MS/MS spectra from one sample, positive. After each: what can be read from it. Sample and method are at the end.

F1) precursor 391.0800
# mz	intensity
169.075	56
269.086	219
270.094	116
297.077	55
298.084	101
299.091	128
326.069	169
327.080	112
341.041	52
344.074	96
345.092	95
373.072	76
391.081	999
The ion is C22H15O7+. This scan alone may not settle the call. RT = 439 s

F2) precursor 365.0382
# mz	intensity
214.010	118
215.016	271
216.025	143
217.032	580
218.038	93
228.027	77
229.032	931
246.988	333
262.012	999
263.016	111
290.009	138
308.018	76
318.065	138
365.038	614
Formula candidates: C10H13N4O9S+ (score 0.15, explains 80%). RT = 440 s

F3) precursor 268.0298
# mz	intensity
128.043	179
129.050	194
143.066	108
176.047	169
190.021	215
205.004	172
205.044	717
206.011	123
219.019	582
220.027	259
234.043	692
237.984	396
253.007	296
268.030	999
Neutral losses: H2S to 234.043, CH4S to 220.027. RT = 447 s

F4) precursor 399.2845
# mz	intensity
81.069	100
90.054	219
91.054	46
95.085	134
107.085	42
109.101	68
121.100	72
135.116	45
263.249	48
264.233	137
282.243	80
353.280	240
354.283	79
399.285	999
C21H39N2O5+; most likely C21H38N2O5 as [M+H]+. No structure assigned. Class: Carboxylic acids and derivatives. RT = 447 s.
Peak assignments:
399.285 = precursor
135.116 = C10H15+
121.100 = C9H13+
109.101 = C8H13+
107.085 = C8H11+
95.085 = C7H11+
91.054 = C7H7+
90.054 = C3H8NO2+
81.069 = C6H9+

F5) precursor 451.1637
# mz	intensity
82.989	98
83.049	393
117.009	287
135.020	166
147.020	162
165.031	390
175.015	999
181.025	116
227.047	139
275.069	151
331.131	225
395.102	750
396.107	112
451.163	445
Best ion formula, uncertain: C19H33O8P2+. RT = 501 s.
Peak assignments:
451.163 = precursor
227.047 = C10H12O4P+
181.025 = C5H10O5P+
175.015 = C6H8O4P+
165.031 = C5H10O4P+
147.020 = C5H8O3P+
135.020 = C4H8O3P+
83.049 = C5H7O+
82.989 = H4O3P+

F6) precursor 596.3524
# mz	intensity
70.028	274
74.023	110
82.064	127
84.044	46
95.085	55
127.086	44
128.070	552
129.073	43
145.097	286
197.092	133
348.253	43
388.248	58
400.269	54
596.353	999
By mass alone: 145.097 C6H13N2O2+, 128.070 C6H10NO2+, 127.086 C6H11N2O+, 95.085 C7H11+, 84.044 C4H6NO+, 82.064 C5H8N+. RT = 513 s

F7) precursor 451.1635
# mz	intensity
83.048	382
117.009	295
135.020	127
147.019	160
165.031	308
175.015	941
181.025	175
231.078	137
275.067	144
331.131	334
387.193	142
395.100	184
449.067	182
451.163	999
Neutral losses: C4H8 to 395.100. By mass alone: 83.048 C5H7O+. RT = 524 s

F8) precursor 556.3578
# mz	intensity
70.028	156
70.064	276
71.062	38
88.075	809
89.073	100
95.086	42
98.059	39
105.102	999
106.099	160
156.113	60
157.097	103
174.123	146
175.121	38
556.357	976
Formula candidates: C28H50N3O8+ (score 0.25, explains 72%). By mass alone: 174.123 C7H16N3O2+, 157.097 C7H13N2O2+, 156.113 C7H14N3O+, 105.102 C4H13N2O+, 88.075 C4H10NO+, 70.028 C3H4NO+. RT = 527 s

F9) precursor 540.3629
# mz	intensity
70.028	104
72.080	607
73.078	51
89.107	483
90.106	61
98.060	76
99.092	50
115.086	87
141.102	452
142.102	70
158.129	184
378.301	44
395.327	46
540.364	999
By mass alone: 141.102 C7H13N2O+, 115.086 C5H11N2O+, 99.092 C5H11N2+, 98.060 C5H8NO+, 89.107 C4H13N2+, 70.028 C3H4NO+. RT = 538 s

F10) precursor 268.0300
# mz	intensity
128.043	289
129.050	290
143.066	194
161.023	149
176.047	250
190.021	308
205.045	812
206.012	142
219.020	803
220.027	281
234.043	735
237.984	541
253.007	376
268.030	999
Neutral losses: H2S to 234.043, CH4S to 220.027. RT = 539 s

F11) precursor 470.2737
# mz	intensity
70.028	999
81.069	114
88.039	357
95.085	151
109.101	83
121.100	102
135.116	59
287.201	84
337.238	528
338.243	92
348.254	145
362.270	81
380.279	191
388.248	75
C24H40NO8+; most likely C24H39NO8 as [M+H]+. No structure assigned. RT = 540 s.
Peak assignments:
380.279 = C22H38NO4+ (loss of C2H2O4)
337.238 = C23H31NO+•
135.116 = C10H15+
121.100 = C9H13+
109.101 = C8H13+
95.085 = C7H11+
88.039 = C3H6NO2+
81.069 = C6H9+
70.028 = C3H4NO+

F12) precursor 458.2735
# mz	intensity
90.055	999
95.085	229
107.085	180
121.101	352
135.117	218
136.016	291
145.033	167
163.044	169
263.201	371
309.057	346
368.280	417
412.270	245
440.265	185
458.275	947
C23H40NO8+; most likely C23H39NO8 as [M+H]+. No structure assigned. RT = 542 s.
Peak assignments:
458.275 = precursor
136.016 = C7H4O3+•
135.117 = C10H15+
121.101 = C9H13+
107.085 = C8H11+
95.085 = C7H11+
90.055 = C3H8NO2+

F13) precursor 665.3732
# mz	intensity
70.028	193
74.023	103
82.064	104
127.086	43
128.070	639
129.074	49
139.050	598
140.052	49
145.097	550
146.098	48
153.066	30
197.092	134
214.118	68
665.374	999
By mass alone: 145.097 C6H13N2O2+, 139.050 C6H7N2O2+, 128.070 C6H10NO2+, 127.086 C6H11N2O+, 82.064 C5H8N+. RT = 543 s

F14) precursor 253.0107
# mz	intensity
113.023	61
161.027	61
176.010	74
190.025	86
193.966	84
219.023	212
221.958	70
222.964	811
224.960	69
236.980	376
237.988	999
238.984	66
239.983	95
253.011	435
Neutral losses: H2S to 219.023. By mass alone: 113.023 C5H5O3+. RT = 543 s

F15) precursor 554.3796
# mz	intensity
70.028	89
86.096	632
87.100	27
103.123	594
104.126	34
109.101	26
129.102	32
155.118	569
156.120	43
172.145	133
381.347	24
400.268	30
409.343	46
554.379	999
By mass alone: 155.118 C8H15N2O+, 129.102 C6H13N2O+, 103.123 C5H15N2+, 86.096 C5H12N+. Often a marker: 86.096 (leucine or isoleucine immonium); isomers are possible. RT = 548 s

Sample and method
Source: Burkholderia cenocepacia
Instrument: impact II
Sample metadata: strain: J2315; extract: C18 SPE; method: positive mode, impact II; medium: M9 minimal medium; genotype: wild type
Dataset: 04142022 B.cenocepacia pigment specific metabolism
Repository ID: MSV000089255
